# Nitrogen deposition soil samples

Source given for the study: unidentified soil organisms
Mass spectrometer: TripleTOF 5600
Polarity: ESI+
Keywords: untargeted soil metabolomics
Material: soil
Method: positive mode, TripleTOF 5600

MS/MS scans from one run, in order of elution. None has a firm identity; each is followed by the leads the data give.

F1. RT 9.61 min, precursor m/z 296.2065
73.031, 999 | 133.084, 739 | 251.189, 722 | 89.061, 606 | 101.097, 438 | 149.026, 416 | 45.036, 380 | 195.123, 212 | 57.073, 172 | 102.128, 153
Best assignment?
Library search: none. Formula: undetermined. Low-mass fragments fit 102.128 C6H16N+, 101.097 C6H13O+, 89.061 C4H9O2+.

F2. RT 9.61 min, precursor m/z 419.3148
149.025, 999 C8H5O3+ | 71.088, 583 | 85.103, 373 C6H13+ | 57.072, 175 | 105.070, 164 C8H9+ | 419.321, 148 C26H43O4+ precursor | 159.113, 128 | 167.034, 112 C8H7O4+ | 133.062, 100 | 127.153, 98
Identity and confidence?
Ion C26H43O4+, likely [M+H]+ of C26H42O4; structure open. This scan alone may not settle the call.
Candidates for C26H42O4 [M+H]+, with the chance of each: 0.30 Diisononyl phthalate, CC(C)CCCCCCOC(=O)c1ccccc1C(=O)OCCCCCCC(C)C; 0.06 Dinonyl phthalate, CCCCCCCCCOC(=O)c1ccccc1C(=O)OCCCCCCCCC; 0.06 Bis(3,5,5-trimethylhexyl) phthalate, CC(CCOC(=O)c1ccccc1C(=O)OCCC(C)CC(C)(C)C)CC(C)(C)C; 0.06 bis(2,4-dimethylheptyl) benzene-1,2-dicarboxylate, CCCC(C)CC(C)COC(=O)c1ccccc1C(=O)OCC(C)CC(C)CCC; 0.05 Maxacalcitol, C=C1C(=CC=C2CCCC3(C)C2CCC3C(C)OCCC(C)(C)O)CC(O)CC1O; 0.47 none of these

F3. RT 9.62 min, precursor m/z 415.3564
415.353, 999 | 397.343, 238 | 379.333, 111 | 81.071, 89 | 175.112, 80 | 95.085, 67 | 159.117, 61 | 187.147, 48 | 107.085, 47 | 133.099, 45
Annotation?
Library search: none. Candidate ion formulas, none certain: C28H47O2+ (score 0.76, explains 79%); C23H47N2O4+ (score 0.20, explains 83%). Assuming C28H47O2+: assigned ions: 397.343 C28H45O+, 379.333 C28H43+, 187.147 C14H19+, 175.112 C12H15O+, 159.117 C12H15+, 107.085 C8H11+, 95.085 C7H11+, 81.071 C6H9+. Precursor loses 2 H2O to 379.333.

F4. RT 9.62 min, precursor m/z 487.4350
469.425, 999 C29H57O4+ loss of H2O | 377.380, 157 C26H49O+ loss of C3H10O4 | 359.360, 140 | 451.415, 125 C29H55O3+ loss of 2 H2O | 375.211, 95 | 219.204, 76 | 177.161, 75 | 97.103, 75 | 135.116, 71 C10H15+ | 139.110, 69 C9H15O+
Identity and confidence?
Probably MG 26:0;O, C29H58O5, as [M+H]+.

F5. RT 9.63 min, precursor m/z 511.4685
475.447, 999 C32H59O2+ loss of 2 H2O | 457.431, 158 | 493.474, 112 | 493.374, 89 | 95.088, 65 | 229.147, 61 | 147.087, 57 | 109.102, 56 C8H13+ | 179.003, 54 | 163.075, 51
Annotation?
Tentative composition C32H63O4+. Another ion of the same compound would help confirm this.

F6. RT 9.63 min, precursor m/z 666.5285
631.499, 999 C39H67O6+ loss of H2O + NH3 | 531.406, 608 | 648.661, 582 | 648.643, 572 | 491.376, 502 C30H51O5+ loss of C9H21NO2 | 631.465, 478 | 402.355, 381 C23H48NO4+ | 613.482, 304 C39H65O5+ loss of 2 H2O + NH3 | 337.279, 303 | 648.553, 298
Best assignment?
Tentative composition C39H72NO7+. This scan alone may not settle the call.

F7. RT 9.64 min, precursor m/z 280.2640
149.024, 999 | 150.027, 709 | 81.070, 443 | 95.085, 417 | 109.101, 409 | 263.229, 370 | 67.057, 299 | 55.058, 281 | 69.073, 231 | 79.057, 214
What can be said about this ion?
The ion is C18H34NO+. This scan alone may not settle the call. Much of the strong signal is not assigned to this ion.

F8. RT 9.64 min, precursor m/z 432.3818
415.359, 999 C28H47O2+ loss of NH3 | 397.344, 465 C28H45O+ loss of H2O + NH3 | 60.082, 205 C3H10N+ | 175.117, 160 | 145.103, 155 C11H13+ | 257.192, 155 | 111.120, 102 | 105.073, 99 | 95.087, 94 | 135.119, 75
What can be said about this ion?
Tentative composition C28H50NO2+.

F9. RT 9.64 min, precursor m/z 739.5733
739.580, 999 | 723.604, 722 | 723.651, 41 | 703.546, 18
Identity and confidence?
Tentative composition C44H80KN2O4+. Another ion of the same compound would help confirm this.

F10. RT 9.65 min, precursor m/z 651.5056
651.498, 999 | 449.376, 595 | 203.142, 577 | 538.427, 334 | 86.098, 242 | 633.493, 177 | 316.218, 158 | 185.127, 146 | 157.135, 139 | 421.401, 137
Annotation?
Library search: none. Formula: undetermined. Precursor loses H2O to 633.493. Low-mass fragments fit 157.135 C8H17N2O+, 86.098 C5H12N+.

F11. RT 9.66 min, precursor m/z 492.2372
492.241, 999 C29H34NO6+ precursor | 163.077, 805 C10H11O2+ | 133.064, 589 C9H9O+ | 145.065, 427 C10H9O+ | 105.070, 367 C8H9+ | 159.079, 314 C11H11O+ | 107.048, 312 C7H7O+ | 189.089, 230 | 121.065, 226 C8H9O+ | 251.104, 205
Annotation?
Ion C29H34NO6+, likely [M+NH4]+ of C29H30O6; structure open.
Candidates for C29H30O6 [M+NH4]+, with the chance of each: 0.09 c1ccc(OCC2CO2)c(Cc2cccc(Cc3ccccc3OCC3CO3)c2OCC2CO2)c1; 0.06 CC(c1ccc(OCC2CO2)cc1)(c1ccc(OCC2CO2)cc1)c1ccc(OCC2CO2)cc1; 0.04 c1cc(OCC2CO2)ccc1Cc1ccc(Cc2ccc(OCC3CO3)cc2)c(OCC2CO2)c1; 0.81 none of these

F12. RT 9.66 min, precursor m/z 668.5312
651.502, 999 C36H67N4O6+ loss of NH3 | 449.373, 556 | 550.627, 499 | 203.138, 344 C9H19N2O3+ | 538.419, 314 C30H56N3O5+ loss of C6H14N2O | 615.502, 293 C33H67N4O6+ loss of C3H3N | 86.098, 219 C5H12N+ | 633.498, 170 C36H65N4O5+ loss of H2O + NH3 | 421.380, 158 C26H49N2O2+ | 316.221, 121 C15H30N3O4+
Best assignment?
Ion C36H70N5O6+, likely [M+NH4]+ of C36H66N4O6; structure open.

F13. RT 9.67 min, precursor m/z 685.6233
667.610, 999 C44H79N2O2+ loss of H2O | 386.342, 417 C26H44NO+ | 401.351, 217 C26H45N2O+ | 384.323, 199 C26H42NO+ | 403.366, 154 C26H47N2O+ | 382.389, 81 | 646.616, 73 C42H80NO3+ loss of C2HN | 381.386, 60 C24H49N2O+ | 105.071, 50 C8H9+ | 355.295, 34
Annotation?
Ion C44H81N2O3+, likely [M+H]+ of C44H80N2O3; structure open.
Candidates for C44H80N2O3 [M+H]+, with the chance of each: 0.16 CCCCCCCCCCCCCCCCCC(=O)NCc1cccc(CNC(=O)CCCCCCCCCCC(O)CCCCCC)c1; 0.03 CCCCCCCCCCCCCCCCCC(=O)NCc1cccc(CNC(=O)CCCCCCCCCCCCCCCCCO)c1 (in silico); 0.81 none of these

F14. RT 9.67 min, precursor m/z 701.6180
665.596, 999 C44H77N2O2+ loss of 2 H2O | 384.327, 489 C26H42NO+ | 401.353, 397 C26H45N2O+ | 701.618, 347 C44H81N2O4+ precursor | 683.609, 226 C44H79N2O3+ loss of H2O | 355.299, 69 | 666.599, 48 | 367.300, 28 | 131.087, 28 | 105.071, 25
Best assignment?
Tentatively CCCCCCC(O)CCCCCCCCCCC(=O)NCc1cccc(CNC(=O)CCCCCCCCCCC(O)CCCCCC)c1 or a related isomer (C44H80N2O4, [M+H]+). Likely class: Fatty Acyls.
Candidates for C44H80N2O4 [M+H]+, with the chance of each: 0.55 CCCCCCC(O)CCCCCCCCCCC(=O)NCc1cccc(CNC(=O)CCCCCCCCCCC(O)CCCCCC)c1; 0.05 CCCCCCC(O)CCCCCCCCCCC(=O)NCc1ccc(CNC(=O)CCCCCCCCCCC(O)CCCCCC)cc1; 0.40 none of these

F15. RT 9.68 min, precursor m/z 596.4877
561.453, 999 C35H61O5+ loss of H2O + NH3 | 311.258, 149 C19H35O3+ | 251.201, 115 C16H27O2+ | 325.236, 102 C19H33O4+ | 578.498, 86 | 281.052, 71 | 578.540, 42 | 596.485, 37 C35H66NO6+ precursor | 149.130, 36 | 95.090, 35
Best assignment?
Tentative composition C35H66NO6+.

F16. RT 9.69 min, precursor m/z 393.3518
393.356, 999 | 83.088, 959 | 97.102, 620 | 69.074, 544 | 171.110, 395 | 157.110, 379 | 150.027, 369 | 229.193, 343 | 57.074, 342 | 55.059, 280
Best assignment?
Tentative composition C29H45+. This scan alone may not settle the call. Much of the strong signal is not assigned to this ion.

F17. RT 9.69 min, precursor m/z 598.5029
545.451, 999 C35H61O4+ loss of 2 H2O + NH3 | 563.460, 760 | 311.257, 198 C19H35O3+ | 580.502, 99 | 489.429, 91 C32H57O3+ loss of C3H11NO3 | 309.242, 87 C19H33O3+ | 471.413, 67 | 580.438, 66 | 562.508, 61 | 309.262, 57
Best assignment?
Ion C35H68NO6+, likely [M+NH4]+ of C35H64O6; structure open.

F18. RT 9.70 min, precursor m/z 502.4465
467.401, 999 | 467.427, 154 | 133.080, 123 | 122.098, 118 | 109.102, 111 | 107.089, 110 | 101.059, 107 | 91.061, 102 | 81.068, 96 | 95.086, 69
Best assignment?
Tentative composition C29H60NO5+.

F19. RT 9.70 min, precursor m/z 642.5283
607.496, 999 C37H67O6+ loss of H2O + NH3 | 589.482, 957 C37H65O5+ loss of 2 H2O + NH3 | 313.279, 563 | 579.508, 528 | 625.429, 494 | 624.567, 384 | 227.131, 380 | 606.553, 297 | 281.256, 294 | 579.477, 264
Best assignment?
Tentative composition C37H72NO7+.

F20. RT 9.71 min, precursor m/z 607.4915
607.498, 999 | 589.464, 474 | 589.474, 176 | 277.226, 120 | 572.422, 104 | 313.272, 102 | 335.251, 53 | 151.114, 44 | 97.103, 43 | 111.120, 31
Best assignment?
Tentative composition C37H67O6+. Another ion of the same compound would help confirm this.

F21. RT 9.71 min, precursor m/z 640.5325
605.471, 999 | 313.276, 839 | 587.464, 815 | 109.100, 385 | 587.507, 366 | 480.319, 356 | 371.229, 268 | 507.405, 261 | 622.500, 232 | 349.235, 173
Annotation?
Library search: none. Formula: undetermined.

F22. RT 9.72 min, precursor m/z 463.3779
399.360, 999 C28H47O+ loss of CH2O2 + H2O | 427.361, 992 C29H47O2+ loss of 2 H2O | 381.355, 488 C28H45+ loss of CH6O4 | 445.439, 406 | 83.086, 348 C6H11+ | 159.112, 340 | 463.381, 331 C29H51O4+ precursor | 145.101, 255 C11H13+ | 409.352, 233 | 211.146, 224 C16H19+
Identity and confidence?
Tentative composition C29H51O4+.

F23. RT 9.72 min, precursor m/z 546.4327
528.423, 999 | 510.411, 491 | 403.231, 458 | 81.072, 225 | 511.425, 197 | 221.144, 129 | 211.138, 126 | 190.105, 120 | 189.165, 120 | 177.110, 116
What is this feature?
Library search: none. Formula: undetermined. Precursor loses H2O to 528.423, 2 H2O to 510.411.

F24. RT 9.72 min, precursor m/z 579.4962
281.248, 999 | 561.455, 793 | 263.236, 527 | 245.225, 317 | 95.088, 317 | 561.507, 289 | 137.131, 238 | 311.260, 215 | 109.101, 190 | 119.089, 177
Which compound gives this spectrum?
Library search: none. Formula: undetermined.

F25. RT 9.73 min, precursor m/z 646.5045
646.499, 999 C39H68NO6+ precursor | 611.461, 900 C39H63O5+ loss of H2O + NH3 | 611.536, 323 | 629.476, 310 C39H65O6+ loss of NH3 | 330.278, 200 C22H36NO+ | 351.249, 168 | 628.490, 155 C39H66NO5+ loss of H2O | 629.579, 138 | 611.561, 136 | 579.495, 116 C36H67O5+ loss of C3HNO
Best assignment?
Tentative composition C39H68NO6+. This scan alone may not settle the call.

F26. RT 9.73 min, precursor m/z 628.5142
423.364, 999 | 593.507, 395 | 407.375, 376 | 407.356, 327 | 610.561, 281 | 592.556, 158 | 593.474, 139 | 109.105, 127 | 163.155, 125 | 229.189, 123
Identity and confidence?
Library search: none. Formula: undetermined. Precursor loses H2O + NH3 to 593.474. Low-mass fragments fit 163.155 C6H19N4O+.

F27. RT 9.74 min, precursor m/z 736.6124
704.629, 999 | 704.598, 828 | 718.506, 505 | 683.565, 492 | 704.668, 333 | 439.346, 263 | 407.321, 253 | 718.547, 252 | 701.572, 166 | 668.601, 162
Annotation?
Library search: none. Formula: undetermined. Precursor loses H2O + NH3 to 701.572.

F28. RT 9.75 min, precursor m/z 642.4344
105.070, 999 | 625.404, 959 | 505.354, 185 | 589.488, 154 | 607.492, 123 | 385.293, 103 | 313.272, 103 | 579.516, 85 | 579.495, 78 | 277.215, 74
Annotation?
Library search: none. Candidate ion formulas, none certain: C33H60N3O9+ (score 0.13, explains 72%). Precursor loses NH3 to 625.404.

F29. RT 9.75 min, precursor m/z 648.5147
613.481, 999 C39H65O5+ loss of H2O + NH3 | 595.477, 691 C39H63O4+ loss of 2 H2O + NH3 | 648.517, 537 C39H70NO6+ precursor | 630.473, 508 | 613.454, 376 | 337.275, 297 C21H37O3+ | 259.205, 163 C18H27O+ | 337.259, 149 C17H37O6+ | 333.247, 148 | 339.354, 112
Which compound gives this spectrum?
Tentative composition C39H70NO6+. This scan alone may not settle the call.

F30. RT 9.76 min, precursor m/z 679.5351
679.543, 999 C38H71N4O6+ precursor | 231.168, 338 C11H23N2O3+ | 449.374, 317 | 421.375, 214 | 338.344, 203 C22H44NO+ | 566.446, 172 C33H60NO6+ loss of C5H11N3 | 467.378, 167 | 661.507, 141 | 86.098, 139 C5H12N+ | 651.564, 124
What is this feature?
Ion C38H71N4O6+, likely [M+H]+ of C38H70N4O6; structure open. This scan alone may not settle the call.

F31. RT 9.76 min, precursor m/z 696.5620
679.538, 999 C38H71N4O6+ loss of NH3 | 231.170, 436 C11H23N2O3+ | 449.371, 400 | 566.449, 241 C32H60N3O5+ loss of C6H14N2O | 421.377, 198 | 86.098, 182 C5H12N+ | 651.539, 152 C37H71N4O5+ loss of CH3NO | 580.467, 131 C33H62N3O5+ loss of C5H12N2O | 344.252, 107 C17H34N3O4+ | 467.377, 94
What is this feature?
Ion C38H74N5O6+, likely [M+NH4]+ of C38H70N4O6; structure open.

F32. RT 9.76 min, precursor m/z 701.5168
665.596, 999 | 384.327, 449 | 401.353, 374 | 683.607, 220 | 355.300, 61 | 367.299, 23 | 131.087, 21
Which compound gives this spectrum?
The ion is C38H70N4NaO6+. Another ion of the same compound would help confirm this. Much of the strong signal is not assigned to this ion.

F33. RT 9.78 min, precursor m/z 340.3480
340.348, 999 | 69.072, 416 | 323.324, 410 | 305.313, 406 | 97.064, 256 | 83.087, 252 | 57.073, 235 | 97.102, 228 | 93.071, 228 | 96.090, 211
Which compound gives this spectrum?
The ion is C22H44NO+. What was isolated is the M+2 isotope of that ion.

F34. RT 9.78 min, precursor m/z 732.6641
395.332, 999 C28H43O+ | 121.065, 167 C8H9O+ | 395.186, 106 | 261.257, 79 C19H33+ | 147.080, 48 C10H11O+ | 311.239, 44 C22H31O+ | 173.099, 42 | 161.097, 39 | 271.206, 36 | 269.188, 34
Annotation?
Tentative composition C50H86NO2+.
Candidates for C50H82O2 [M+NH4]+, with the chance of each: 0.07 C=C(CCC(C)C1CCC2C3CC=C4CC(OC(=O)CCCCCCCCC=CCC=CCC=CCCCCC)CCC4(C)C3CCC12C)C(C)C (in silico); 0.03 CCCCCCCC=CC=CC=CCCCCCCCC(=O)OC1CCC2(C)C(=CCC3C2CCC2(C)C(C(C)C=CC(CC)C(C)C)CCC32)C1; 0.90 none of these
